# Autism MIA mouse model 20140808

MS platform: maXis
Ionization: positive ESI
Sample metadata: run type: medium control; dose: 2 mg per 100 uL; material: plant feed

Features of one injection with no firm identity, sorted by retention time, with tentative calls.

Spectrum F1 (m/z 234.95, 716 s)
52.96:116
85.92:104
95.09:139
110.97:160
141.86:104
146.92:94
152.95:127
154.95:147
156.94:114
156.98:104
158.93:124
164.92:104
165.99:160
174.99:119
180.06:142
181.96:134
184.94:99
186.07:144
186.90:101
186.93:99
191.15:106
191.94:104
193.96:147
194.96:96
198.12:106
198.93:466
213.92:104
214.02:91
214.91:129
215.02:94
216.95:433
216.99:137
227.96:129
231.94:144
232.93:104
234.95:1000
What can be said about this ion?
Reads as inorganic or metal-containing ion. Estimated probability 0.65.

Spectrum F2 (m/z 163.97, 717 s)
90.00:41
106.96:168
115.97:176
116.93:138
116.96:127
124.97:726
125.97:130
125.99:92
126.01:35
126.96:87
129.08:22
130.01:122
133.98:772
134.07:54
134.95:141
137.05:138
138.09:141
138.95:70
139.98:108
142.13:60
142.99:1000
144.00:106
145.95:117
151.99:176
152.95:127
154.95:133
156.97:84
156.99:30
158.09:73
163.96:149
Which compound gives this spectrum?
Reads as inorganic or metal-containing ion. Estimated probability 0.65.

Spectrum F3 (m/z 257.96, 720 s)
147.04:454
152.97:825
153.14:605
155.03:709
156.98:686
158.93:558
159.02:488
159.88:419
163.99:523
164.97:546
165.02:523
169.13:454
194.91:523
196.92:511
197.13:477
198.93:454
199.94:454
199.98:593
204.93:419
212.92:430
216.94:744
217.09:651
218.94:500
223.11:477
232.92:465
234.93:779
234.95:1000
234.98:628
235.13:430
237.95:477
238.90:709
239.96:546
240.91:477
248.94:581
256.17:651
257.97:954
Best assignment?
Reads as inorganic or metal-containing ion. Estimated probability 0.65.
